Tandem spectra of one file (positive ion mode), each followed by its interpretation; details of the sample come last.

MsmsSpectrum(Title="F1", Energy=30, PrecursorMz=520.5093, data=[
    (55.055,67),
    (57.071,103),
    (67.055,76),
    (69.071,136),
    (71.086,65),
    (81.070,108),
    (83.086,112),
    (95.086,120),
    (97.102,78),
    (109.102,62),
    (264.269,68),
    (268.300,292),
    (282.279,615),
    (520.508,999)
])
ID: Fragment formulas: 282.279 C18H36NO+, 268.300 C18H38N+, 95.086 C7H11+, 83.086 C6H11+, 81.070 C6H9+, 69.071 C5H9+. Tentatively the lipid Cer 34:1;O2 (C34H67NO3, [M+H-H2O]+). (p = 0.56).

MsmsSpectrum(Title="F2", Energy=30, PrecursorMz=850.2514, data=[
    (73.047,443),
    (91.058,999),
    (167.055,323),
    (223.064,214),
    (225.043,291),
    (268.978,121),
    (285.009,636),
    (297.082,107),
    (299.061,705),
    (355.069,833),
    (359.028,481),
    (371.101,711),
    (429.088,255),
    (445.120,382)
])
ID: Reads as siloxane background ion. (p = 0.95).

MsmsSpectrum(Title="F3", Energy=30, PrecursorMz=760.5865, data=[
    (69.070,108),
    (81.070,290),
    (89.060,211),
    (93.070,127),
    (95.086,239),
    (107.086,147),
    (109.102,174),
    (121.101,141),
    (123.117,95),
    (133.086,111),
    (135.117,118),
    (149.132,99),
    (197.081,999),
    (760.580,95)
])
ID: Small ions: 95.086 C7H11+, 89.060 C4H9O2+, 81.070 C6H9+. Often a marker: 89.060 (polyethylene glycol unit); isomers are possible. Formula: undetermined. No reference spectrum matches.

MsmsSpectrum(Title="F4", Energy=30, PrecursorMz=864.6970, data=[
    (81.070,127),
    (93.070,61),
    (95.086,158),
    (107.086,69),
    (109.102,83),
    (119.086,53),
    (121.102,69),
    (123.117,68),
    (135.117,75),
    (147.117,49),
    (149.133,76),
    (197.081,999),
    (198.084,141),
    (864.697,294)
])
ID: Small ions: 109.102 C8H13+, 95.086 C7H11+, 81.070 C6H9+. Formula: undetermined. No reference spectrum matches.

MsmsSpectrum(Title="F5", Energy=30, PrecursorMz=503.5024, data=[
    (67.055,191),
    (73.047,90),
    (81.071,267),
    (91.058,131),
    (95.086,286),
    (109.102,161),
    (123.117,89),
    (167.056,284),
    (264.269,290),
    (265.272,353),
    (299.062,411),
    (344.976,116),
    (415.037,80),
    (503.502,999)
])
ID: Small ions: 109.102 C8H13+, 95.086 C7H11+, 81.071 C6H9+. Formula: undetermined. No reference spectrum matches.

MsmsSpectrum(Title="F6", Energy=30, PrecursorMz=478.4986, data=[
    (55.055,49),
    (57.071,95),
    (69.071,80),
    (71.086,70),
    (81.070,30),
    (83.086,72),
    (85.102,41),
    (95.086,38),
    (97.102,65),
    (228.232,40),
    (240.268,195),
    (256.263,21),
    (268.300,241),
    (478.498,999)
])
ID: Tentatively N-[(Z)-hexadec-9-enyl]hexadecanamide, CCCCCCC=CCCCCCCCCNC(=O)CCCCCCCCCCCCCCC or a related isomer (C32H63NO, [M+H]+). (p = 0.51).
Structure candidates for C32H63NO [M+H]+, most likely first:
  N-[(Z)-octadec-9-enyl]tetradecanamide, CCCCCCCCC=CCCCCCCCCNC(=O)CCCCCCCCCCCCC (27%)
  N-[(Z)-hexadec-9-enyl]hexadecanamide, CCCCCCC=CCCCCCCCCNC(=O)CCCCCCCCCCCCCCC (14%)
  something else (59%)

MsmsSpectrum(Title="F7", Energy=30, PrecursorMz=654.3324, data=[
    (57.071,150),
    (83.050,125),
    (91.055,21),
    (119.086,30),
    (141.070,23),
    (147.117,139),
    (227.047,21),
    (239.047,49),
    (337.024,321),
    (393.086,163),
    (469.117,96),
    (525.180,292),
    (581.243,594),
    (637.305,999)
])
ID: Tentatively CC(C)(C)c1ccc(OP2(=O)OCC3(CO2)COP(=O)(Oc2ccc(C(C)(C)C)cc2C(C)(C)C)OC3)c(C(C)(C)C)c1 (C33H50O8P2, [M+NH4]+). (p = 0.66).
Structure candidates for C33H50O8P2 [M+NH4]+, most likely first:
  CC(C)(C)c1ccc(OP2(=O)OCC3(CO2)COP(=O)(Oc2ccc(C(C)(C)C)cc2C(C)(C)C)OC3)c(C(C)(C)C)c1 (66%)
  something else (34%)

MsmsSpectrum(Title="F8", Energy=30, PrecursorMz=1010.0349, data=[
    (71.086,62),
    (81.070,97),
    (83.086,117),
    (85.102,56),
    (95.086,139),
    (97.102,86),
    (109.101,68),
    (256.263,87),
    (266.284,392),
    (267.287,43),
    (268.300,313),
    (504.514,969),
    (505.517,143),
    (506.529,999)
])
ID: Small ions: 95.086 C7H11+, 83.086 C6H11+, 81.070 C6H9+. Formula: undetermined. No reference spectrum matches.

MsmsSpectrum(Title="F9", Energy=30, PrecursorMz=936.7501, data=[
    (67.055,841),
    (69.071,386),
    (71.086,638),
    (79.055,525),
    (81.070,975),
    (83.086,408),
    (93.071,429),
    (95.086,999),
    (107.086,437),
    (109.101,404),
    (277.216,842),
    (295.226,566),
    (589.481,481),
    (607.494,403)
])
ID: Fragment formulas: 277.216 C18H29O2+, 95.086 C7H11+, 81.070 C6H9+, 79.055 C6H7+, 71.086 C5H11+, 67.055 C5H7+. Best ion formula, uncertain: C55H102NO10+. (p = 0.56).

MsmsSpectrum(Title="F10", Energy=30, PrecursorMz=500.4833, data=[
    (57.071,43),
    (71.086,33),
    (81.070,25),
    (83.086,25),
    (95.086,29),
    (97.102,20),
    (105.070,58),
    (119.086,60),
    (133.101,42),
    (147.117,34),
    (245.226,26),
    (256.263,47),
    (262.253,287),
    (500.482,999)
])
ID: Likely formula C34H61NO ([M+H]+, ion C34H62NO+). (p = 0.83).

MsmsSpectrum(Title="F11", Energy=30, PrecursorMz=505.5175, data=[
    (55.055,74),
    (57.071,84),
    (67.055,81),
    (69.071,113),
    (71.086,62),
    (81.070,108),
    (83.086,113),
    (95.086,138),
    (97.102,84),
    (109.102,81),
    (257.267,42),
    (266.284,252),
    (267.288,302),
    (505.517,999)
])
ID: Ion formula C34H66NO+; adduct and structure open. What was isolated is the M+1 isotope of that ion. (p = 0.95).

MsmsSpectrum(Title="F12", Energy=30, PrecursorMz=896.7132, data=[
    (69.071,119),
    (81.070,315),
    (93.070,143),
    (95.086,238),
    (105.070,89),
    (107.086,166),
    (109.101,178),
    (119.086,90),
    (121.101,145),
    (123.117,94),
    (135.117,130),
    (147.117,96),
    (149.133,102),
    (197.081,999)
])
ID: Main product ions: 197.081 C10H13O4+, 95.086 C7H11+, 81.070 C6H9+. Best ion formula, uncertain: C59H94NO5+. (p = 0.50).

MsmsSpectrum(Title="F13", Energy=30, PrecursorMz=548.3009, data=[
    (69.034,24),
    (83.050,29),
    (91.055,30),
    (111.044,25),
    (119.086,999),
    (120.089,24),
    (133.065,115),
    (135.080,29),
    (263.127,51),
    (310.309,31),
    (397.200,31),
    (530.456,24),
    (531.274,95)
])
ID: Small ions: 119.086 C9H11+. Formula: undetermined. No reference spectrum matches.

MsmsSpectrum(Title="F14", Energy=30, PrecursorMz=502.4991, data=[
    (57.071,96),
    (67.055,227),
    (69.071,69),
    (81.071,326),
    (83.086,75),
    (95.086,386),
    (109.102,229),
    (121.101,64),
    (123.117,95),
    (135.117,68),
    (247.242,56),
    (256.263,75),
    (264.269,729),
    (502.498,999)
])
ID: Best ion formula, uncertain: C34H64NO+. (p = 0.56).
Structure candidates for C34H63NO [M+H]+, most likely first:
  CCC=CCC=CCC=CCCCCCCCCNC(=O)CCCCCCCCCCCCCCC (in silico) (20%)
  something else (80%)

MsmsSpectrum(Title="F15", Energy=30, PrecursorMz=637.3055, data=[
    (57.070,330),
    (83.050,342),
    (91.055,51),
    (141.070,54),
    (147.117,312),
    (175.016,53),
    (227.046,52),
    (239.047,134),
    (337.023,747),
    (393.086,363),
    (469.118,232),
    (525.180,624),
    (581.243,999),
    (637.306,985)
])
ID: Neutral losses: C4H8 to 581.243. Tentatively CC(C)(C)c1ccc(OP2(=O)OCC3(CO2)COP(=O)(Oc2ccc(C(C)(C)C)cc2C(C)(C)C)OC3)c(C(C)(C)C)c1 (C33H50O8P2, [M+H]+). (p = 0.65).
Structure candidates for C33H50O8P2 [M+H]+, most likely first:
  CC(C)(C)c1ccc(OP2(=O)OCC3(CO2)COP(=O)(Oc2ccc(C(C)(C)C)cc2C(C)(C)C)OC3)c(C(C)(C)C)c1 (65%)
  something else (35%)
